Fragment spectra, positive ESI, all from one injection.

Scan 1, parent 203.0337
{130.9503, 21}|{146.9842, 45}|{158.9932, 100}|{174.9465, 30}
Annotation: Reads as inorganic or metal-containing ion. (p = 0.65). Retention 5225 s. Energy setting: 35.

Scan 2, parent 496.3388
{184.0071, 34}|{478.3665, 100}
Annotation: Tentative composition C24H51NO7P+. A better scan would help confirm this. Much of the strong signal is not assigned to this ion. Retention 5233 s. Energy setting: 35.

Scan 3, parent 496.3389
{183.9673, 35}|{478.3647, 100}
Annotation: Tentative composition C24H51NO7P+. A better scan would help confirm this. Much of the strong signal is not assigned to this ion. Retention 5235 s. Energy setting: 35.

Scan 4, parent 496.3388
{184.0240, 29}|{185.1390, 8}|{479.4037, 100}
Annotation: Tentative composition C24H51NO7P+. A better scan would help confirm this. Much of the strong signal is not assigned to this ion. Retention 5237 s. Energy setting: 35.

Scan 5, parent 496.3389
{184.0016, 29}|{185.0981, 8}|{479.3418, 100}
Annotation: Tentative composition C24H51NO7P+. A better scan would help confirm this. Much of the strong signal is not assigned to this ion. Retention 5239 s. Energy setting: 35.

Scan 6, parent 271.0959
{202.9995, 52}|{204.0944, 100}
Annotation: Tentative composition C16H15O4+. A better scan would help confirm this. Retention 5241 s. Energy setting: 35.

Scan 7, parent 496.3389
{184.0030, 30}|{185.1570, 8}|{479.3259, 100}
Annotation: Tentative composition C24H51NO7P+. A better scan would help confirm this. Much of the strong signal is not assigned to this ion. Retention 5241 s. Energy setting: 35.

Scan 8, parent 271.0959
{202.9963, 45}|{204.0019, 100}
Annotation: Tentative composition C16H15O4+. A better scan would help confirm this. Much of the strong signal is not assigned to this ion. Retention 5243 s. Energy setting: 35.

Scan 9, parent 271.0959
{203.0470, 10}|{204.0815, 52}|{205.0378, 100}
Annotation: Composition C16H15O4+; not identified further. A better scan would help confirm this. Much of the strong signal is not assigned to this ion. Retention 5244 s. Energy setting: 35.

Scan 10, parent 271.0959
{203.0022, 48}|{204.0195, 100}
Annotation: Tentative composition C16H15O4+. A better scan would help confirm this. Retention 5245 s. Energy setting: 35.

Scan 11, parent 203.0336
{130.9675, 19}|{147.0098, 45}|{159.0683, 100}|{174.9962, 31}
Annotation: Composition C11H7O4+; not identified further. A better scan would help confirm this. Much of the strong signal is not assigned to this ion. Retention 5247 s. Energy setting: 35.

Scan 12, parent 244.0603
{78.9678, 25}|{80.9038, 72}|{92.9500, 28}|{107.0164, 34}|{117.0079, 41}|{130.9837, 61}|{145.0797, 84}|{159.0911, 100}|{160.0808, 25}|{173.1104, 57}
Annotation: Tentative composition C13H10NO4+. Another ion of the same compound would help confirm this. Much of the strong signal is not assigned to this ion. Retention 5250 s. Energy setting: 35.

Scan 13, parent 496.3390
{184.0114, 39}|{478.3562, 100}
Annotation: Tentative composition C24H51NO7P+. A better scan would help confirm this. Much of the strong signal is not assigned to this ion. Retention 5257 s. Energy setting: 35.

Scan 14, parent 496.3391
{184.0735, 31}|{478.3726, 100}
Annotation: Composition C24H51NO7P+; not identified further. A better scan would help confirm this. Much of the strong signal is not assigned to this ion. Retention 5262 s. Energy setting: 35.

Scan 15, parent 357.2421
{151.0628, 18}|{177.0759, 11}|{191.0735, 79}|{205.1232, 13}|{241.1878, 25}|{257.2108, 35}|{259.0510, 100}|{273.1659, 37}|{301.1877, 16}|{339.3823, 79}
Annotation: Composition C23H33O3+; not identified further. A better scan would help confirm this. Much of the strong signal is not assigned to this ion. Retention 5290 s. Energy setting: 35.

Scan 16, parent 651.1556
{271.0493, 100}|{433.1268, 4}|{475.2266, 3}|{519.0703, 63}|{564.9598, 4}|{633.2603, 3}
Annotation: Composition C29H31O17+; not identified further. A better scan would help confirm this. Much of the strong signal is not assigned to this ion. Retention 5296 s. Energy setting: 35.

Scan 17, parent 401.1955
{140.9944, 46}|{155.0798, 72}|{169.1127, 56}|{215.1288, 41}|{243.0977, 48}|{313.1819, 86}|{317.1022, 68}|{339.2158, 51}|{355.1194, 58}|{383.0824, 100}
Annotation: Composition C23H29O6+; not identified further. A better scan would help confirm this. Much of the strong signal is not assigned to this ion. Retention 5301 s. Energy setting: 35.

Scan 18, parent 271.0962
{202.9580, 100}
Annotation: Tentative composition C16H15O4+. A better scan would help confirm this. Much of the strong signal is not assigned to this ion. Retention 5320 s. Energy setting: 35.

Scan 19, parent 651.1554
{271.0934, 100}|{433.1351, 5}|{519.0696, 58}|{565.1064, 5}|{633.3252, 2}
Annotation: Composition C29H31O17+; not identified further. A better scan would help confirm this. Much of the strong signal is not assigned to this ion. Retention 5326 s. Energy setting: 35.

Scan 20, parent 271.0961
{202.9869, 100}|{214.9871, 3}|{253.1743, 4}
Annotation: Composition C16H15O4+; not identified further. A better scan would help confirm this. Much of the strong signal is not assigned to this ion. Retention 5343 s. Energy setting: 35.

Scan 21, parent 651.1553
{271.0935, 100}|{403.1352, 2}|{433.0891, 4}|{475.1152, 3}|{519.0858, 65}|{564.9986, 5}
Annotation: Composition C29H31O17+; not identified further. A better scan would help confirm this. Much of the strong signal is not assigned to this ion. Retention 5351 s. Energy setting: 35.

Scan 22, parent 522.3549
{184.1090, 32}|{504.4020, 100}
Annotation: Tentative composition C26H53NO7P+. A better scan would help confirm this. Much of the strong signal is not assigned to this ion. Retention 5372 s. Energy setting: 35.

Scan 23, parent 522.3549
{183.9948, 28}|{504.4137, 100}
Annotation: Tentative composition C26H53NO7P+. Much of the strong signal is not assigned to this ion. Retention 5375 s. Energy setting: 35.

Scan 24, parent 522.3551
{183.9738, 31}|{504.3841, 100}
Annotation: Composition C26H53NO7P+; not identified further. A better scan would help confirm this. Much of the strong signal is not assigned to this ion. Retention 5399 s. Energy setting: 35.

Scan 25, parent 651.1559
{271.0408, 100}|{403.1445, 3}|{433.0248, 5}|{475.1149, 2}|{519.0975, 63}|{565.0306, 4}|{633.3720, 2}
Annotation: Composition C29H31O17+; not identified further. A better scan would help confirm this. Retention 5409 s. Energy setting: 35.

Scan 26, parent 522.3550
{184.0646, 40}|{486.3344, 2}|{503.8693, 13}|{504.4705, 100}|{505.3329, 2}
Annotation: Composition C26H53NO7P+; not identified further. A better scan would help confirm this. Much of the strong signal is not assigned to this ion. Retention 5424 s. Energy setting: 35.

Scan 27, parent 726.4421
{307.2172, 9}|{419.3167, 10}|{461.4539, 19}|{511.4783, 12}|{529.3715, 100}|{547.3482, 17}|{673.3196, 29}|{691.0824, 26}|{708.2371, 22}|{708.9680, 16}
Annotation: Tentative composition C38H64NO12+. (p = 0.54). Retention 5429 s. Energy setting: 35.
Peak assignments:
m/z 419.3167 C26H43O4+
m/z 529.3715 C29H53O8+
m/z 547.3482 C28H51O10+
Chance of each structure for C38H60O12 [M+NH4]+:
CC1CCC2(OC1)OC1CC3C4CC=C5CC(OC6OC(COC7OCC(O)C(O)C7O)C(O)C(O)C6O)CCC5(C)C4CCC3(C)C1C2C, p=9%
CC1CCC2(OC1)OC1CC3C4CC=C5CC(OC6OC(CO)C(OC7OCC(O)(CO)C7O)C(O)C6O)CCC5(C)C4CCC3(C)C1C2C, p=4%
Sprengerinin A, CC1CCC2(OC1)OC1CC3C4CC=C5CC(OC6OC(CO)C(OC7OCC(O)C(O)C7O)C(O)C6O)CCC5(C)C4CCC3(C)C1C2C, p=3%
something else, p=84%

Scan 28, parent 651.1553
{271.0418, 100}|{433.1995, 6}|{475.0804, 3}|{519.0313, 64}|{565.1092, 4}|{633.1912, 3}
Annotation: Formula candidates: C21H37N2O17P2+ (93% of fragment height). Retention 5434 s. Energy setting: 35.

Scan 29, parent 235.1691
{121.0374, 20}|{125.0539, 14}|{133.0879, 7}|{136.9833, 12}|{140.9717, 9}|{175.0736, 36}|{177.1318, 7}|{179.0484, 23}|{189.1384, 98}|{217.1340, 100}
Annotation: Composition C15H23O2+; not identified further. A better scan would help confirm this. Much of the strong signal is not assigned to this ion. Retention 5438 s. Energy setting: 35.

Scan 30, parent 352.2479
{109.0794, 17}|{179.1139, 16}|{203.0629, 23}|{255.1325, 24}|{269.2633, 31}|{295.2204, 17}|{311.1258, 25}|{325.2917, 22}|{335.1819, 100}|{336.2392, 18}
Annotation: Tentative composition C20H34NO4+. Much of the strong signal is not assigned to this ion. Retention 5438 s. Energy setting: 35.

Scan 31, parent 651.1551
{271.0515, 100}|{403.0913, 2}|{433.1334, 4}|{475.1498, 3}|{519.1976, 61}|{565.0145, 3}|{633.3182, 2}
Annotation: Composition C29H31O17+; not identified further. A better scan would help confirm this. Retention 5488 s. Energy setting: 35.

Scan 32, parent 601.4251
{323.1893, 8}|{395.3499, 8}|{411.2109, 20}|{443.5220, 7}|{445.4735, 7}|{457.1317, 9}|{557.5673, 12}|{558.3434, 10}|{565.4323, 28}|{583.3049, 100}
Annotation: Tentative composition C40H57O4+. A better scan would help confirm this. Much of the strong signal is not assigned to this ion. Retention 5492 s. Energy setting: 35.

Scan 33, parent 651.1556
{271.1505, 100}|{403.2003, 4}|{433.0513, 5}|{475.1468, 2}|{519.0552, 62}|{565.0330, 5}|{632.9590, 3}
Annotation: Composition C29H31O17+; not identified further. A better scan would help confirm this. Retention 5572 s. Energy setting: 35.

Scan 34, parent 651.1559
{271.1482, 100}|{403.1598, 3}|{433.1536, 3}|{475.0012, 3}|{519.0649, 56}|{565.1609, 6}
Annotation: Formula candidates: C26H35O17S+ (71% of fragment height). Retention 5622 s. Energy setting: 35.

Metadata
Listed for the study as a whole: Petroselinum crispum, blank sample
Mass spectrometer: LTQ-FT (Thermo Fisher Scientific)
Sample metadata: cultivar: Paramount; tissue: shoot; organism: Petroselinum crispum; treatment: greenhouse grown, 34S labeled
Data set: LC-MS analysis of parsley
